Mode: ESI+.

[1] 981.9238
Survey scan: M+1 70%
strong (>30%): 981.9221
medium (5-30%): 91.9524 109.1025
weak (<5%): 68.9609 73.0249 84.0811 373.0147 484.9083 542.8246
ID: By mass alone: 109.1025 C8H13+, 84.0811 C5H10N+. Possible markers: 84.0811 (lysine or pipecolate immonium). Eluted at 23.1 min. Collision energy 27.5.

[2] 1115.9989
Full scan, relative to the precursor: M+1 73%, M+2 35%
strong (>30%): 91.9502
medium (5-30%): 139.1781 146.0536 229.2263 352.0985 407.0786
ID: Tentative composition C72H132NaO6+. This ion alone may not settle the call. Some main peaks are unassigned, so the spectrum may be mixed. Eluted at 23.0 min. Collision energy 27.5.

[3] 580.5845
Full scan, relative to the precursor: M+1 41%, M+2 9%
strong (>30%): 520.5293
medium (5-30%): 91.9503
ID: Likely inorganic or metal-containing ion. Eluted at 36.3 min. Collision energy 27.5.

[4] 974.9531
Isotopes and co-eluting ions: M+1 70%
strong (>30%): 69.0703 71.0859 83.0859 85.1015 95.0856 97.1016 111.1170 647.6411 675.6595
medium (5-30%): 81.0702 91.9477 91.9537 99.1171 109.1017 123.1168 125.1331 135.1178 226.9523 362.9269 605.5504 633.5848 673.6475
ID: Tentative composition C63H124NO5+. Eluted at 22.7 min. Collision energy 27.5.
Peak formulas, by exact mass: 69.0703 = C5H9+; 71.0859 = C5H11+; 81.0702 = C6H9+; 83.0859 = C6H11+; 85.1015 = C6H13+; 95.0856 = C7H11+; 97.1016 = C7H13+; 99.1171 = C7H15+; 109.1017 = C8H13+; 111.1170 = C8H15+; 123.1168 = C9H15+; 125.1331 = C9H17+; 135.1178 = C10H15+; 605.5504 = C39H73O4+; 633.5848 = C41H77O4+; 673.6475 = C45H85O3+

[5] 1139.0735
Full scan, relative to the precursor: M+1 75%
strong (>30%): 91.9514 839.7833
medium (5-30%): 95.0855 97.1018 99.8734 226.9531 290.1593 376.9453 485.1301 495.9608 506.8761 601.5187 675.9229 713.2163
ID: By mass alone: 97.1018 C7H13+, 95.0855 C7H11+. Eluted at 23.3 min. Collision energy 27.5.

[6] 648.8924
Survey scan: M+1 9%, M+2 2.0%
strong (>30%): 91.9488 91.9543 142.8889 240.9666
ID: Likely inorganic or metal-containing ion. Eluted at 30.1 min. Collision energy 27.5.

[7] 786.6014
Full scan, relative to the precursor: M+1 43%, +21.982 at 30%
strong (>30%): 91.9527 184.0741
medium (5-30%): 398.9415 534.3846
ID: Composition C44H85NO8P+; not identified further. Some main peaks are unassigned, so the spectrum may be mixed. Eluted at 25.6 min. Collision energy 27.5.

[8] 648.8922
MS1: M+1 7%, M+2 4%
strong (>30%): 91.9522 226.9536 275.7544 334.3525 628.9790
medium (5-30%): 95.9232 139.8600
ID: Likely inorganic or metal-containing ion. Eluted at 32.3 min. Collision energy 27.5.

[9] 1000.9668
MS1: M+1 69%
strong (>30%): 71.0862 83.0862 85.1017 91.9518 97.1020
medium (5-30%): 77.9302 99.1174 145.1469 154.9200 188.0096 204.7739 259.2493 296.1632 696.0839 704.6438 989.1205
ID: By mass alone: 99.1174 C7H15+, 97.1020 C7H13+, 85.1017 C6H13+, 83.0862 C6H11+, 71.0862 C5H11+. Eluted at 22.8 min. Collision energy 27.5.

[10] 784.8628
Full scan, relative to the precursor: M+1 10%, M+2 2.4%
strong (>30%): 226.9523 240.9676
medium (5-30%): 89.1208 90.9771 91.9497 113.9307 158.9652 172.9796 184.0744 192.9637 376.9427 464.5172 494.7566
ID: Reads as salt cluster ion (C12H13O22Na12+). Eluted at 36.7 min. Collision energy 27.5.

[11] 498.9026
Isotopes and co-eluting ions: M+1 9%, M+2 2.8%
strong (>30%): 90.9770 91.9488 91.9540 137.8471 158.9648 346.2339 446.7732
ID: Likely inorganic or metal-containing ion. Eluted at 25.8 min. Collision energy 27.5.

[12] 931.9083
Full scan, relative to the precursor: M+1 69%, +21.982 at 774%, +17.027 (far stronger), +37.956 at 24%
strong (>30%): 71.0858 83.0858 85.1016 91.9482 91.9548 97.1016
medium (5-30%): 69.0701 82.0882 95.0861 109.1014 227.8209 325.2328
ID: By mass alone: 109.1014 C8H13+, 97.1016 C7H13+, 95.0861 C7H11+, 85.1016 C6H13+, 83.0858 C6H11+, 71.0858 C5H11+, 69.0701 C5H9+. Eluted at 22.7 min. Collision energy 27.5.

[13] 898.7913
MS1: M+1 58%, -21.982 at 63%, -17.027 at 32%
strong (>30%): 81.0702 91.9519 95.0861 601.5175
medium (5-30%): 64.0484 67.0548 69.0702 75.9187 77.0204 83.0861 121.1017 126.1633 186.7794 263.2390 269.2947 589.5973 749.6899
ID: Composition C57H104NO6+; not identified further. Class: Glycerolipids. A better scan would help confirm this. Eluted at 23.5 min. Collision energy 27.5.
Peak formulas, by exact mass: 67.0548 = C5H7+; 69.0702 = C5H9+; 81.0702 = C6H9+; 83.0861 = C6H11+; 95.0861 = C7H11+; 121.1017 = C9H13+; 263.2390 = C18H31O+; 589.5973 = C40H77O2+; 601.5175 = C39H69O4+

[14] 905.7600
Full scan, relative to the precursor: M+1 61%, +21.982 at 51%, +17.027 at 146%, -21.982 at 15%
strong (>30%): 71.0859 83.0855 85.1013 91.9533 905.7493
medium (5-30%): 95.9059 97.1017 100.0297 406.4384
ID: By mass alone: 97.1017 C7H13+, 85.1013 C6H13+, 83.0855 C6H11+, 71.0859 C5H11+. Eluted at 22.8 min. Collision energy 27.5.

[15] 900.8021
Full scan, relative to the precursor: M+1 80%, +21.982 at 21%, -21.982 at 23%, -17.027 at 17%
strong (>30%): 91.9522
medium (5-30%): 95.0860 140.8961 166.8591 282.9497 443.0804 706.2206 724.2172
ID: Tentative composition C57H106NO6+. Some main peaks are unassigned, so the spectrum may be mixed. Eluted at 25.6 min. Collision energy 27.5.

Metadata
Organism: Mus musculus
MS platform: Thermo Q Exactive Orbitrap
This injection: material: blood plasma; medium: high-fat diet; treatment: vehicle; sample source: Plasma; chromatography: Reversed phase; Thermo Acclaim C30 (150 x 2.1mm,3um); diet: HFD
Title: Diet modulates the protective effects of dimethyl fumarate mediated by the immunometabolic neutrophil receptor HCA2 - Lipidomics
